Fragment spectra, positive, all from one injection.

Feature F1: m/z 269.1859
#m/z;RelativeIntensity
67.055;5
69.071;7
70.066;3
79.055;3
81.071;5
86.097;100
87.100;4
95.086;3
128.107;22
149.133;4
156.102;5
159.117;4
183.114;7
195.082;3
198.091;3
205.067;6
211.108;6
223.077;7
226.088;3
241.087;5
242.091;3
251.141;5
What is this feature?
Best ion formula, uncertain: C14H25N2O3+. (p = 0.85). RT 11.0 min.
Fragment ions: 67.055 = C5H7+; 69.071 = C5H9+; 81.071 = C6H9+; 86.097 = C5H12N+; 128.107 = C7H14NO+; 156.102 = C8H14NO2+; 183.114 = C9H15N2O2+ (loss of C5H10O); 211.108 = C10H15N2O3+ (loss of C4H10)

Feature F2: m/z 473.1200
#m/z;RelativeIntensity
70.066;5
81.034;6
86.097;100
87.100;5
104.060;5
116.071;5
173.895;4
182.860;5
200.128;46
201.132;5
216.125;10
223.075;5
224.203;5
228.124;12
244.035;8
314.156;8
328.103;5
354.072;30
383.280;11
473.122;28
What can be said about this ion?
Small ions: 116.071 C5H10NO2+, 86.097 C5H12N+, 81.034 C5H5O+, 70.066 C4H8N+. Ranked ion formulas (unconfirmed): C23H25N2O5S2+ (score 0.27, explains 77%). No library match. RT 11.0 min.

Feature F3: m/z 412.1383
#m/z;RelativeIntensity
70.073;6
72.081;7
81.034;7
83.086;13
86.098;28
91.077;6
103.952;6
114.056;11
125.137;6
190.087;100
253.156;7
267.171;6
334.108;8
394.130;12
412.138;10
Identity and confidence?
Neutral losses: H2O to 394.130. Small ions: 114.056 C5H8NO2+, 83.086 C6H11+, 81.034 C5H5O+, 72.081 C4H10N+. No confident formula. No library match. RT 11.0 min.

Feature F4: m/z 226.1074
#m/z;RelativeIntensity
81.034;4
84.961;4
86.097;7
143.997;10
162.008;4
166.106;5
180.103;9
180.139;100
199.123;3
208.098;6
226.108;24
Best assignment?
Best ion formula, uncertain: C11H16NO4+. Much of the strong signal is not assigned to this ion. RT 11.0 min.

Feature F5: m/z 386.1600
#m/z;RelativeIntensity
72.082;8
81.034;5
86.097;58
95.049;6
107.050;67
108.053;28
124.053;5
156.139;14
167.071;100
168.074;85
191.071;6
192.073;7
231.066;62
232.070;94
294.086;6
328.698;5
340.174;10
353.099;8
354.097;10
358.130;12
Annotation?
Neutral losses: C2H4 to 358.130. Small ions: 156.139 C9H18NO+, 107.050 C7H7O+, 95.049 C6H7O+, 86.097 C5H12N+, 81.034 C5H5O+, 72.082 C4H10N+. No confident formula. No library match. RT 11.0 min.

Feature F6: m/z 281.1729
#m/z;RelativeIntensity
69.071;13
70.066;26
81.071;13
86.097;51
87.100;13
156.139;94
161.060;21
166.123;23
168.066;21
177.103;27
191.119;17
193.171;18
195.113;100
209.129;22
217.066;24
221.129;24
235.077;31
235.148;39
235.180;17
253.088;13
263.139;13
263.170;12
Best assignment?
Small ions: 156.139 C9H18NO+, 86.097 C5H12N+, 81.071 C6H9+, 70.066 C4H8N+, 69.071 C5H9+. No confident formula. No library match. RT 11.0 min.

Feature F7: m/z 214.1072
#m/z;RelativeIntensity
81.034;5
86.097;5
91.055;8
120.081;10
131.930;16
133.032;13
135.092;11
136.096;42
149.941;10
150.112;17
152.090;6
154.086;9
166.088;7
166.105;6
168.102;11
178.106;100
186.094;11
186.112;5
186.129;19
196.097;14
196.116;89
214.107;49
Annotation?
Best ion formula, uncertain: C10H16NO4+. RT 11.0 min.

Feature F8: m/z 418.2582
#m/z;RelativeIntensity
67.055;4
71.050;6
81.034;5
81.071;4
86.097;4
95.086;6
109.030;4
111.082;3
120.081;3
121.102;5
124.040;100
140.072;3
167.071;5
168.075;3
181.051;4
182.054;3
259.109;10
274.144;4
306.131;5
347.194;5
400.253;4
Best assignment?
Small ions: 124.040 C6H6NO2+, 95.086 C7H11+, 71.050 C4H7O+. No confident formula. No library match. RT 11.0 min.

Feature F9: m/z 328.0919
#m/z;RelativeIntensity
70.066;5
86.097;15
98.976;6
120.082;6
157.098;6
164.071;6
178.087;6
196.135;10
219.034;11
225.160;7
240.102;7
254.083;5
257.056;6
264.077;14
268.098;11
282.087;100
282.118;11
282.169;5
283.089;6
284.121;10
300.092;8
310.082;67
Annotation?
Neutral losses: H2O to 310.082, CH2O2 to 282.087, CH2O2 + H2O to 264.077. Small ions: 157.098 C7H13N2O2+, 120.082 C8H10N+, 86.097 C5H12N+. No confident formula. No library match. RT 11.0 min.

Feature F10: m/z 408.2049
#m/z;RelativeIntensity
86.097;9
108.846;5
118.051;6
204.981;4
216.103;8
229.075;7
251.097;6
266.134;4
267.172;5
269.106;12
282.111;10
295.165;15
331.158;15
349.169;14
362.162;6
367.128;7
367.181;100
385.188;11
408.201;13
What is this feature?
Ranked ion formulas (unconfirmed): C18H34NO7S+ (score 0.60, explains 73%). Assuming C18H34NO7S+: assigned ions: 367.181 C16H31O7S+, 349.169 C16H29O6S+, 331.158 C16H27O5S+, 269.106 C10H21O6S+, 251.097 C10H19O5S+, 229.075 C7H17O6S+, 216.103 C13H14NO2+, 204.981 C6H5O6S+, 118.051 C4H8NO3+, 86.097 C5H12N+. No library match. RT 11.0 min.

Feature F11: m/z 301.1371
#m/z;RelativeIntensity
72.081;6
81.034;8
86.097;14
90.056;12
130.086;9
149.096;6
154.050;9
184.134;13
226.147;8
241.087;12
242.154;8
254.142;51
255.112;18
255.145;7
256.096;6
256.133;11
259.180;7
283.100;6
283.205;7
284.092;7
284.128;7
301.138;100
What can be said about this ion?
Small ions: 90.056 C3H8NO2+, 86.097 C5H12N+, 81.034 C5H5O+, 72.081 C4H10N+. No confident formula. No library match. RT 11.0 min.

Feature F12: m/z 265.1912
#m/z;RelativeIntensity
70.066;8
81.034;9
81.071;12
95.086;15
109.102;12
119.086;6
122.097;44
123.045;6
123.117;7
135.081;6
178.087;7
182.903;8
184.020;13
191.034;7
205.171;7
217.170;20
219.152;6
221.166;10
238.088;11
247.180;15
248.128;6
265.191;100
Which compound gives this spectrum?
Best ion formula, uncertain: C15H25N2O2+. (p = 0.81). RT 11.0 min.
Fragment ions: 70.066 = C4H8N+; 81.034 = C5H5O+; 81.071 = C6H9+; 95.086 = C7H11+; 109.102 = C8H13+; 119.086 = C9H11+; 122.097 = C8H12N+; 123.045 = C7H7O2+; 123.117 = C9H15+; 135.081 = C9H11O+; 178.087 = C10H12NO2+ (loss of C5H13N); 205.171 = C13H21N2+ (loss of C2H4O2); 217.170 = C14H21N2+ (loss of CH4O2); 221.166 = C13H21N2O+ (loss of C2H4O); 265.191 = C15H25N2O2+ precursor

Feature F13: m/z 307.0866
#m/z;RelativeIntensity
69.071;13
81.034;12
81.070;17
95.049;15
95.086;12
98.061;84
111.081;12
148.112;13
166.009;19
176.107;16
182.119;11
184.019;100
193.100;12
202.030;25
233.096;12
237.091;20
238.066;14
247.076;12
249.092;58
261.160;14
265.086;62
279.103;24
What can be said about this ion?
Small ions: 111.081 C7H11O+, 98.061 C5H8NO+, 95.086 C7H11+, 95.049 C6H7O+, 81.070 C6H9+, 81.034 C5H5O+, 69.071 C5H9+. No confident formula. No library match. RT 11.1 min.

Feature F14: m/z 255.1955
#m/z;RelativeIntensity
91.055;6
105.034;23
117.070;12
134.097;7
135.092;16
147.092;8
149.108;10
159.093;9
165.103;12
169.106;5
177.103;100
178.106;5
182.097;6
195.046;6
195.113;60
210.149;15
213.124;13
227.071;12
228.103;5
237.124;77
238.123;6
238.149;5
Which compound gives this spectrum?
Best ion formula, uncertain: C15H27O3+. This ion alone may not settle the call. Much of the strong signal is not assigned to this ion. RT 11.1 min.

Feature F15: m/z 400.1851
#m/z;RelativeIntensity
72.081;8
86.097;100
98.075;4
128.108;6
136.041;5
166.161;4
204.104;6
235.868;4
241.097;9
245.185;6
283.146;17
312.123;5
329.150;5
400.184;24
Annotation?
Small ions: 128.108 C7H14NO+, 86.097 C5H12N+, 72.081 C4H10N+. No confident formula. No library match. RT 11.1 min.

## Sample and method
Source given for the study: cereal vinegar sediment (food)
Mass spectrometer: Q Exactive HF-X
Extract: 80% methanol
Method: positive mode, HSS T3, Q Exactive HF-X
Material: cereal vinegar sediment
Project: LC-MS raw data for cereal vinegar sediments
Tags: cereal vinegar sediment, LC-MS
Repository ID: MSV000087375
